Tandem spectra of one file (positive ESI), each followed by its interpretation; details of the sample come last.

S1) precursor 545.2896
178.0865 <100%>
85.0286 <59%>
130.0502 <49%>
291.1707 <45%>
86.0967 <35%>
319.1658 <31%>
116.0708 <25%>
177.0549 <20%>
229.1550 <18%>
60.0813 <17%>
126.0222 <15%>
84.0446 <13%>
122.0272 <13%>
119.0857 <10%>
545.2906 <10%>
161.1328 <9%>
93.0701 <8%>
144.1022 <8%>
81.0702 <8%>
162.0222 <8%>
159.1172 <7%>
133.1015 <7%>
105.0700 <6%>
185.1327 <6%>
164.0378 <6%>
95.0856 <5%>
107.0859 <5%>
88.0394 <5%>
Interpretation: Small ions: 161.1328 C12H17+, 159.1172 C12H15+, 144.1022 C7H14NO2+, 133.1015 C10H13+, 130.0502 C5H8NO3+, 119.0857 C9H11+, 116.0708 C5H10NO2+, 107.0859 C8H11+, 105.0700 C8H9+, 95.0856 C7H11+, 93.0701 C7H9+, 86.0967 C5H12N+, 85.0286 C4H5O2+, 84.0446 C4H6NO+, 81.0702 C6H9+, 60.0813 C3H10N+. Possible markers: 86.0967 (leucine or isoleucine immonium), 85.0286 (the acylcarnitine marker). Ranked ion formulas (unconfirmed): C26H45N2O8S+ (score 0.31, explains 100%). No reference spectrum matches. Eluted at 3.1 min.

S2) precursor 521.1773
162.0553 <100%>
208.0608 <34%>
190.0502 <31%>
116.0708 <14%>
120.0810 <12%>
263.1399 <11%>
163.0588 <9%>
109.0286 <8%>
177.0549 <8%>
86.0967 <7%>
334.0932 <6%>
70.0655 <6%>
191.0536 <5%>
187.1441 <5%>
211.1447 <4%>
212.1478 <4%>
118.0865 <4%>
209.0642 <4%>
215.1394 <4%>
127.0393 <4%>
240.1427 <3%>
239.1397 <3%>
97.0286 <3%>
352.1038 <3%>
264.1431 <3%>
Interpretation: Ion formula probably C24H29N2O11+. Another ion of the same compound would help confirm this. (p = 0.77). Eluted at 2.7 min.
Peak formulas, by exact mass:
- m/z 70.0655 C4H8N+
- m/z 86.0967 C5H12N+
- m/z 109.0286 C6H5O2+
- m/z 116.0708 C5H10NO2+
- m/z 120.0810 C8H10N+
- m/z 162.0553 C9H8NO2+
- m/z 177.0549 C10H9O3+
- m/z 187.1441 C9H19N2O2+
- m/z 190.0502 C10H8NO3+
- m/z 208.0608 C10H10NO4+
- m/z 211.1447 C11H19N2O2+
- m/z 263.1399 C14H19N2O3+
- m/z 334.0932 C16H16NO7+

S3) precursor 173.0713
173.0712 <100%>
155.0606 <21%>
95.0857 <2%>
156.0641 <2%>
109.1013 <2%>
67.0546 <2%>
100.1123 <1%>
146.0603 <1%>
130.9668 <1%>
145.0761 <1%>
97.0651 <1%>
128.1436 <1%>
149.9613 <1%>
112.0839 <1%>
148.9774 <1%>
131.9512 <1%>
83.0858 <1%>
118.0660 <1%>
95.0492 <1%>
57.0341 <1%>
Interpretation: Ion formula probably C10H9N2O+. A better scan would help confirm this. (p = 0.82). Eluted at 2.6 min.
Peak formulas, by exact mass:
- m/z 145.0761 C9H9N2+ (CO lost)
- m/z 146.0603 C9H8NO+ (HCN lost)
- m/z 155.0606 C10H7N2+ (H2O lost)
- m/z 173.0712 C10H9N2O+ precursor

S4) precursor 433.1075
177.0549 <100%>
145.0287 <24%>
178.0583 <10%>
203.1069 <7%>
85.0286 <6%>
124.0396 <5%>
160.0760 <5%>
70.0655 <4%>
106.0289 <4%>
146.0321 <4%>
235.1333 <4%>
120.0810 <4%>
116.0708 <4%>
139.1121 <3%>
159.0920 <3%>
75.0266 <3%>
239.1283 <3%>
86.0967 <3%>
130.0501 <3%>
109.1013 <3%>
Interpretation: Small ions: 85.0286 C4H5O2+. Ranked ion formulas (unconfirmed): C20H21N2O7S+ (score 0.44, explains 100%). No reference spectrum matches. Eluted at 2.9 min.

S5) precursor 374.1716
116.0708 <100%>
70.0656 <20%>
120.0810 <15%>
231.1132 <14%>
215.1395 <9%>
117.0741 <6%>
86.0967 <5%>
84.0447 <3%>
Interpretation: Tentatively O=C1CCC(C(=O)NC(Cc2ccccc2)C(=O)N2CCCC2C(=O)O)N1 or a related isomer (C19H23N3O5, [M+H]+). (p = 0.60). Eluted at 2.7 min.
Peak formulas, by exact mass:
- m/z 70.0656 C4H8N+
- m/z 86.0967 C5H12N+
- m/z 116.0708 C5H10NO2+
- m/z 120.0810 C8H10N+
- m/z 215.1395 C10H19N2O3+
- m/z 231.1132 C13H15N2O2+
Ranked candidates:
- O=C1CCC(C(=O)NC(Cc2ccccc2)C(=O)N2CCCC2C(=O)O)N1 as [M+H]+ 0.60
- Glu-Phe-Pro, NC(CCC(=O)O)C(=O)NC(Cc1ccccc1)C(=O)N1CCCC1C(=O)O as [M+H-H2O]+ 0.08
- not listed 0.32

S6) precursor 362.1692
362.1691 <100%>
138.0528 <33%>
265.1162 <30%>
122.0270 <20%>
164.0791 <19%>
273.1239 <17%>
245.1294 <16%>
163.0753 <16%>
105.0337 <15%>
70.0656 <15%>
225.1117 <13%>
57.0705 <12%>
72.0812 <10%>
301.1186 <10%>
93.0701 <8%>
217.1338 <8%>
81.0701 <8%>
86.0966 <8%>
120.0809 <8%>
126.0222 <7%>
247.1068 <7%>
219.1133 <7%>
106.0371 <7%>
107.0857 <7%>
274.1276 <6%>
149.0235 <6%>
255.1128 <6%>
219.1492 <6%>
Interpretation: Tentatively CCC(C)C(NC(=O)C1CCC(=O)N1)C(=O)N1CCCC1C(=O)O or a related isomer (C16H25N3O5, [M+Na]+). Another ion of the same compound would help confirm this. (p = 0.55). Eluted at 2.6 min.
Peak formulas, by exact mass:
- m/z 57.0705 C4H9+
- m/z 70.0656 C4H8N+
- m/z 72.0812 C4H10N+
- m/z 81.0701 C6H9+
- m/z 86.0966 C5H12N+
- m/z 93.0701 C7H9+
- m/z 105.0337 C7H5O+
- m/z 107.0857 C8H11+
- m/z 120.0809 C8H10N+
- m/z 138.0528 C5H9NNaO2+
- m/z 149.0235 C8H5O3+
- m/z 163.0753 C10H11O2+
- m/z 164.0791 C6H11N3NaO+
- m/z 217.1338 C13H17N2O+
- m/z 219.1133 C12H15N2O2+
- m/z 219.1492 C13H19N2O+
- m/z 225.1117 C12H17O4+
- m/z 245.1294 C14H17N2O2+
- m/z 247.1068 C11H16N2NaO3+
- m/z 255.1128 C15H15N2O2+
- m/z 265.1162 C11H18N2NaO4+ (C5H7NO lost)
- m/z 273.1239 C15H17N2O3+ (CH8NNaO2 lost)
- m/z 362.1691 C16H25N3NaO5+ precursor

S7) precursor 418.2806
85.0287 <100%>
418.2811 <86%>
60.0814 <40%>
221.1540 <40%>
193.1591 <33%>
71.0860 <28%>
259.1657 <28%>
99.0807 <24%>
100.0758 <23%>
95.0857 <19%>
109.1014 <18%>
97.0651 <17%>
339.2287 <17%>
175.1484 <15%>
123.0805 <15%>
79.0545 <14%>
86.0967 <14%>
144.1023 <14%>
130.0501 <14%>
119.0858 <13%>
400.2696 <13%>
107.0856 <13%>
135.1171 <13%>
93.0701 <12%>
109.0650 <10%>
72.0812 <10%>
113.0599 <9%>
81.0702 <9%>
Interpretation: Tentatively the lipid CAR 14:1;O3 (C21H39NO7, [M+H]+). (p = 0.67). Eluted at 2.9 min.
Peak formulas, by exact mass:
- m/z 60.0814 C3H10N+
- m/z 71.0860 C5H11+
- m/z 72.0812 C4H10N+
- m/z 79.0545 C6H7+
- m/z 81.0702 C6H9+
- m/z 85.0287 C4H5O2+
- m/z 86.0967 C5H12N+
- m/z 93.0701 C7H9+
- m/z 95.0857 C7H11+
- m/z 97.0651 C6H9O+
- m/z 99.0807 C6H11O+
- m/z 100.0758 C5H10NO+
- m/z 107.0856 C8H11+
- m/z 109.0650 C7H9O+
- m/z 109.1014 C8H13+
- m/z 113.0599 C6H9O2+
- m/z 119.0858 C9H11+
- m/z 123.0805 C8H11O+
- m/z 130.0501 C5H8NO3+
- m/z 135.1171 C10H15+
- m/z 144.1023 C7H14NO2+
- m/z 175.1484 C13H19+
- m/z 193.1591 C13H21O+
- m/z 221.1540 C14H21O2+
- m/z 400.2696 C21H38NO6+ (H2O lost)
- m/z 418.2811 C21H40NO7+ precursor

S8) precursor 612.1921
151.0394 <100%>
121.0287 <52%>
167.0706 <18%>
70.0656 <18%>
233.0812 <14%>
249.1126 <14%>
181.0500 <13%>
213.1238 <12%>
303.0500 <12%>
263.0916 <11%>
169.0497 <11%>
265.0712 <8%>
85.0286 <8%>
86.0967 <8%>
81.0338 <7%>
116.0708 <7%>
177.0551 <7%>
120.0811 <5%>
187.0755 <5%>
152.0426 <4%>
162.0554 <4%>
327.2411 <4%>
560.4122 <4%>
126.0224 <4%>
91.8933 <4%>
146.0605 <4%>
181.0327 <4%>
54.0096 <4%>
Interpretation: Small ions: 169.0497 C8H9O4+, 167.0706 C9H11O3+, 116.0708 C5H10NO2+, 86.0967 C5H12N+, 85.0286 C4H5O2+, 81.0338 C5H5O+, 70.0656 C4H8N+. Possible markers: 70.0656 (proline immonium). No formula scored well. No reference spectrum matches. Eluted at 2.6 min.

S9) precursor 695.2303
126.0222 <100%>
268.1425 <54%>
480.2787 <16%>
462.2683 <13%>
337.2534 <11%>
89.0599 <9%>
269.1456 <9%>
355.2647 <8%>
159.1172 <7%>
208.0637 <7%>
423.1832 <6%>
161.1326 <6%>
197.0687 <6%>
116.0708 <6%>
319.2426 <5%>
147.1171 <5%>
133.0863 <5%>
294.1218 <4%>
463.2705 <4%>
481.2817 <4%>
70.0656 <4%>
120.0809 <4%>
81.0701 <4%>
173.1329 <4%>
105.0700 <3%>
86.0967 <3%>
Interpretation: Tentatively CC1(C)SC(CNC(=O)C(NC(=O)C(NC(=O)C(N)c2ccccc2)C2NC(C(=O)O)C(C)(C)S2)c2ccccc2)NC1C(=O)O or a related isomer (C31H40N6O7S2, [M+Na]+). Class: Carboxylic acids and derivatives. Another ion of the same compound would help confirm this. (p = 0.56). Eluted at 3.0 min.
Peak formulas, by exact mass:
- m/z 116.0708 C5H10NO2+
- m/z 126.0222 C2H8NO3S+
- m/z 147.1171 C11H15+
- m/z 159.1172 C12H15+
- m/z 161.1326 C12H17+
- m/z 197.0687 C10H10N2NaO+
- m/z 268.1425 C14H19N3NaO+

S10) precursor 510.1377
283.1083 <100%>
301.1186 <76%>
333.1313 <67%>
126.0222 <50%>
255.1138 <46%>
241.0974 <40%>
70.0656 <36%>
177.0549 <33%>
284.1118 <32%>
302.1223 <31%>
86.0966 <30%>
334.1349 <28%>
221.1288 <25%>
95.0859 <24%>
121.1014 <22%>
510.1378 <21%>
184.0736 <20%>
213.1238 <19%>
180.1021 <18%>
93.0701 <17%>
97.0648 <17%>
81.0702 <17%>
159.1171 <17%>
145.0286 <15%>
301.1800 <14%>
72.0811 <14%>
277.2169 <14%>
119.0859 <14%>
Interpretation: Ion formula probably C24H25NNaO10+. Another ion of the same compound would help confirm this. Eluted at 2.9 min.

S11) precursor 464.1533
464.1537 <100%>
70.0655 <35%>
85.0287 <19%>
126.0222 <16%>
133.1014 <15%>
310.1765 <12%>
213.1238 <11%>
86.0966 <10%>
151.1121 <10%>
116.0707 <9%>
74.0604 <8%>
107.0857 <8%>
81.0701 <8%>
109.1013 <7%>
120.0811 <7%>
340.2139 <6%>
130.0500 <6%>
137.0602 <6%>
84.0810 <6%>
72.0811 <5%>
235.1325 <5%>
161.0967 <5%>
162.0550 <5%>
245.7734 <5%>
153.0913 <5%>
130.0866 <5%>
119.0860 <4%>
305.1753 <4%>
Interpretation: Small ions: 153.0913 C9H13O2+, 151.1121 C10H15O+, 137.0602 C8H9O2+, 133.1014 C10H13+, 130.0866 C6H12NO2+, 130.0500 C5H8NO3+, 120.0811 C8H10N+, 119.0860 C9H11+, 116.0707 C5H10NO2+, 109.1013 C8H13+, 107.0857 C8H11+, 86.0966 C5H12N+, 85.0287 C4H5O2+, 84.0810 C5H10N+, 81.0701 C6H9+, 74.0604 C3H8NO+, 72.0811 C4H10N+, 70.0655 C4H8N+. Possible markers: 120.0811 (phenylalanine immonium), 86.0966 (leucine or isoleucine immonium), 84.0810 (lysine or pipecolate immonium). Ranked ion formulas (unconfirmed): C26H26NO5S+ (score 0.46, explains 87%); C18H30N3O7S2+ (score 0.17, explains 96%). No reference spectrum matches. Eluted at 2.5 min.

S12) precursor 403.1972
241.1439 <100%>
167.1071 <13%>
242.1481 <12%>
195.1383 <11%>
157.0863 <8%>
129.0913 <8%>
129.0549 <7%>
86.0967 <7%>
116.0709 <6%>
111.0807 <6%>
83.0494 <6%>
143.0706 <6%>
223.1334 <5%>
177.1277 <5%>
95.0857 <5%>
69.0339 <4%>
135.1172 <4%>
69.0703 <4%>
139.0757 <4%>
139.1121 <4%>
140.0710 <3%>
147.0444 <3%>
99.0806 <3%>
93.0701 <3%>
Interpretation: Ion C19H31O9+, likely [M+H]+ of C19H30O9; structure open. (p = 0.82). Eluted at 2.5 min.
Peak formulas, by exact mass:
- m/z 69.0339 C4H5O+
- m/z 83.0494 C5H7O+
- m/z 95.0857 C7H11+
- m/z 111.0807 C7H11O+
- m/z 129.0549 C6H9O3+
- m/z 129.0913 C7H13O2+
- m/z 143.0706 C7H11O3+
- m/z 157.0863 C8H13O3+
- m/z 167.1071 C10H15O2+
- m/z 177.1277 C12H17O+
- m/z 195.1383 C12H19O2+
- m/z 223.1334 C13H19O3+
- m/z 241.1439 C13H21O4+

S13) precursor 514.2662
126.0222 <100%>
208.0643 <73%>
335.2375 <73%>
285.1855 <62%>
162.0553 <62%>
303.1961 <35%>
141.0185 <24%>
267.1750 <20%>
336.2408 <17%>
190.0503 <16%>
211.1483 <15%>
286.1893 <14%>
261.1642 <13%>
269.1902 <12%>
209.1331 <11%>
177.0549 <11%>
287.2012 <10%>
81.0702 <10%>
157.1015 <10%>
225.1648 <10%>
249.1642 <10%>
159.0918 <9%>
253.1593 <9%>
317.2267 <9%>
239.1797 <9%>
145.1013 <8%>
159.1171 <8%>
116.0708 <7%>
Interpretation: Ion formula probably C26H36N5O6+. Another ion of the same compound would help confirm this. (p = 0.65). Eluted at 2.7 min.
Peak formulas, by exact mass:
- m/z 81.0702 C6H9+
- m/z 116.0708 C5H10NO2+
- m/z 141.0185 C6H5O4+
- m/z 145.1013 C11H13+
- m/z 157.1015 C12H13+
- m/z 159.0918 C10H11N2+
- m/z 159.1171 C12H15+
- m/z 162.0553 C9H8NO2+
- m/z 177.0549 C10H9O3+
- m/z 190.0503 C10H8NO3+
- m/z 208.0643 C13H8N2O+•
- m/z 209.1331 C16H17+
- m/z 211.1483 C16H19+
- m/z 225.1648 C17H21+
- m/z 239.1797 C18H23+
- m/z 249.1642 C19H21+
- m/z 253.1593 C18H21O+
- m/z 261.1642 C20H21+
- m/z 267.1750 C19H23O+
- m/z 269.1902 C19H25O+
- m/z 285.1855 C19H25O2+
- m/z 287.2012 C19H27O2+
- m/z 303.1961 C19H27O3+

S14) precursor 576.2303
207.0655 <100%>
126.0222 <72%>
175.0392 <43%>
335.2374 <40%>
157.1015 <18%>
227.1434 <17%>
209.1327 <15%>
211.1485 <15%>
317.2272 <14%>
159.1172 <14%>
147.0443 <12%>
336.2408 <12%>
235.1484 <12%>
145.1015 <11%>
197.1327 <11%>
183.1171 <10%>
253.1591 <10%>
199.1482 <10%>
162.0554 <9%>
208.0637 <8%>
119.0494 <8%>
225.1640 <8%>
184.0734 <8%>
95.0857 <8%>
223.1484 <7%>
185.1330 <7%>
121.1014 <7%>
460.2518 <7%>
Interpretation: Ion formula probably C26H42NO9S2+. (p = 0.58). Eluted at 3.0 min.
Peak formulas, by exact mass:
- m/z 95.0857 C7H11+
- m/z 119.0494 C8H7O+
- m/z 121.1014 C9H13+
- m/z 126.0222 C2H8NO3S+
- m/z 145.1015 C11H13+
- m/z 147.0443 C9H7O2+
- m/z 157.1015 C12H13+
- m/z 159.1172 C12H15+
- m/z 162.0554 C9H8NO2+
- m/z 175.0392 C10H7O3+
- m/z 183.1171 C14H15+
- m/z 185.1330 C14H17+
- m/z 197.1327 C15H17+
- m/z 199.1482 C15H19+
- m/z 207.0655 C11H11O4+
- m/z 208.0637 C7H14NO4S+
- m/z 209.1327 C16H17+
- m/z 211.1485 C16H19+
- m/z 223.1484 C17H19+
- m/z 225.1640 C17H21+
- m/z 227.1434 C16H19O+
- m/z 235.1484 C18H19+
- m/z 253.1591 C18H21O+
- m/z 317.2272 C24H29+
- m/z 335.2374 C24H31O+
Ranked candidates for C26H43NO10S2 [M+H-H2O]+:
- Taurocholenate sulfate, CC(C=CC(=O)NCCS(=O)(=O)O)C1CCC2C3C(O)CC4CC(OS(=O)(=O)O)CCC4(C)C3CC(O)C12C 0.21
- not listed 0.79

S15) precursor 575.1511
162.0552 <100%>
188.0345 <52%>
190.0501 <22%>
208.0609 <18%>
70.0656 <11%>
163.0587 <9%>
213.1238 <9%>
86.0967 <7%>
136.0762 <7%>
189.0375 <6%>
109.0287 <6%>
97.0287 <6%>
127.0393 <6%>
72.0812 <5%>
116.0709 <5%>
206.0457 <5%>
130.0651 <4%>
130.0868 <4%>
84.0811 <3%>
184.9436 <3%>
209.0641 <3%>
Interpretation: Small ions: 136.0762 C8H10NO+, 127.0393 C6H7O3+, 116.0709 C5H10NO2+, 109.0287 C6H5O2+, 97.0287 C5H5O2+, 86.0967 C5H12N+, 72.0812 C4H10N+, 70.0656 C4H8N+. No formula scored well. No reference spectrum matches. Eluted at 2.5 min.

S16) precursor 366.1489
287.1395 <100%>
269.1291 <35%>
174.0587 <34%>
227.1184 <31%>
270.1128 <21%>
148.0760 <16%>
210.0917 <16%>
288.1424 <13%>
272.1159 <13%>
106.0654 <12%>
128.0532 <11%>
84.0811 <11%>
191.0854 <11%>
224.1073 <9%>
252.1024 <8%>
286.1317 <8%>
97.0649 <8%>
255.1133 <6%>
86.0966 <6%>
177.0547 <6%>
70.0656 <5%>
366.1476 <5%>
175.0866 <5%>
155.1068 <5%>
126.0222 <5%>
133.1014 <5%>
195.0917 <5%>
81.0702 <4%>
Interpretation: Ion C17H24N3O4S+, likely [M+H]+ of C17H23N3O4S; structure open. (p = 0.74). Eluted at 2.6 min.
Peak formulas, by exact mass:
- m/z 70.0656 C4H8N+
- m/z 81.0702 C6H9+
- m/z 84.0811 C5H10N+
- m/z 86.0966 C5H12N+
- m/z 97.0649 C6H9O+
- m/z 106.0654 C7H8N+
- m/z 126.0222 C2H8NO3S+
- m/z 128.0532 C6H10NS+
- m/z 133.1014 C10H13+
- m/z 148.0760 C9H10NO+
- m/z 155.1068 C9H15O2+
- m/z 174.0587 C7H12NO2S+
- m/z 175.0866 C10H11N2O+
- m/z 177.0547 C10H9O3+
- m/z 195.0917 C13H11N2+
- m/z 227.1184 C14H15N2O+
- m/z 255.1133 C15H15N2O2+
- m/z 269.1291 C16H17N2O2+ (CH7NO2S lost)
- m/z 270.1128 C16H16NO3+ (CH8N2OS lost)
- m/z 272.1159 C15H16N2O3+•
- m/z 287.1395 C16H19N2O3+ (CH5NOS lost)
- m/z 366.1476 C17H24N3O4S+ precursor
Ranked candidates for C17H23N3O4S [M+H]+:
- CC(=O)NC(C(=O)NCC1NC(C(=O)O)C(C)(C)S1)c1ccccc1 (in silico) 0.15
- CC(=O)C(NC(=O)C(N)c1ccccc1)C1NC(C(=O)O)C(C)(C)S1 0.09
- not listed 0.76

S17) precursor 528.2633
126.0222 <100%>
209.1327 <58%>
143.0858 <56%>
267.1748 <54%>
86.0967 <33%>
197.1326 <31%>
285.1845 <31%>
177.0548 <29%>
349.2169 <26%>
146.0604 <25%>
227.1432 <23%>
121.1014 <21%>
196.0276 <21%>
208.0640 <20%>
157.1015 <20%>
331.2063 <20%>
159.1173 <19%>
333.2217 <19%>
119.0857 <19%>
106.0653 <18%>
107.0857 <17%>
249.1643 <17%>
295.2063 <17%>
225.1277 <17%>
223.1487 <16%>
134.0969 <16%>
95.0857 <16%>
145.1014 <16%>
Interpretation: Ion formula probably C26H42NO8S+. Class: Steroids and steroid derivatives. (p = 0.80). Eluted at 3.0 min.
Peak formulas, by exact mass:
- m/z 86.0967 C5H12N+
- m/z 95.0857 C7H11+
- m/z 106.0653 C7H8N+
- m/z 107.0857 C8H11+
- m/z 119.0857 C9H11+
- m/z 121.1014 C9H13+
- m/z 126.0222 C2H8NO3S+
- m/z 134.0969 C9H12N+
- m/z 143.0858 C11H11+
- m/z 145.1014 C11H13+
- m/z 146.0604 C9H8NO+
- m/z 157.1015 C12H13+
- m/z 159.1173 C12H15+
- m/z 177.0548 C10H9O3+
- m/z 196.0276 C5H10NO5S+
- m/z 197.1326 C15H17+
- m/z 208.0640 C7H14NO4S+
- m/z 209.1327 C16H17+
- m/z 223.1487 C17H19+
- m/z 225.1277 C16H17O+
- m/z 227.1432 C16H19O+
- m/z 249.1643 C19H21+
- m/z 267.1748 C19H23O+
- m/z 285.1845 C19H25O2+
- m/z 295.2063 C21H27O+
- m/z 331.2063 C24H27O+
- m/z 333.2217 C24H29O+
- m/z 349.2169 C24H29O2+

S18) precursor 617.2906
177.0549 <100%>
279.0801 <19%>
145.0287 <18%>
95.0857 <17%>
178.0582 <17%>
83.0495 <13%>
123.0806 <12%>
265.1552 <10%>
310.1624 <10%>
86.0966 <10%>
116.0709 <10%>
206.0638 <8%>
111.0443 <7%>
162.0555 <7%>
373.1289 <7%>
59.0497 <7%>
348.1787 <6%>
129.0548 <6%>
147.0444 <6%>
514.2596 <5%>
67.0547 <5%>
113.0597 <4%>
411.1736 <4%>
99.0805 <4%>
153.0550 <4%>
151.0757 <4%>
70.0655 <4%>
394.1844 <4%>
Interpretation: Small ions: 129.0548 C6H9O3+, 123.0806 C8H11O+, 116.0709 C5H10NO2+, 111.0443 C6H7O2+, 95.0857 C7H11+, 86.0966 C5H12N+, 83.0495 C5H7O+, 67.0547 C5H7+, 59.0497 C3H7O+. Ranked ion formulas (unconfirmed): C32H45N2O8S+ (score 0.19, explains 94%). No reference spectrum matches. Eluted at 2.9 min.

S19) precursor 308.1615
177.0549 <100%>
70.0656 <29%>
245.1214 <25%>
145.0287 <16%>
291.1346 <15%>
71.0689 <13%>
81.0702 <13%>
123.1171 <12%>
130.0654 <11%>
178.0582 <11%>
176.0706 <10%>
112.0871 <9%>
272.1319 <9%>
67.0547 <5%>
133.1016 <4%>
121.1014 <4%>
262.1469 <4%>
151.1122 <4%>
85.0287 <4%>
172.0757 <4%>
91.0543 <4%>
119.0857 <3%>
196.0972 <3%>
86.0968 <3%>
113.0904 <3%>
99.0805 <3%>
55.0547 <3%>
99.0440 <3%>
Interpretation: Ion C15H22N3O4+, likely [M+H]+ of C15H21N3O4; structure open. (p = 0.87). Eluted at 2.5 min.
Peak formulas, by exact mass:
- m/z 67.0547 C5H7+
- m/z 70.0656 C4H8N+
- m/z 81.0702 C6H9+
- m/z 112.0871 C5H10N3+
- m/z 121.1014 C9H13+
- m/z 123.1171 C9H15+
- m/z 130.0654 C9H8N+
- m/z 133.1016 C10H13+
- m/z 145.0287 C9H5O2+
- m/z 176.0706 C10H10NO2+
- m/z 177.0549 C10H9O3+
- m/z 291.1346 C15H19N2O4+ (NH3 lost)
Ranked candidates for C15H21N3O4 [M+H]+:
- COc1cc(C=CC(=O)NCCCCNC(N)=O)ccc1O 0.47
- not listed 0.53

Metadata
Organism: Mus musculus
Mass spectrometer: Q Exactive
Method: C18 positive mode DDA Q Exactive
Material: feces
Data set: Maternal Infant Mouse Antibiotics
Tags: antibiotics, milk
MassIVE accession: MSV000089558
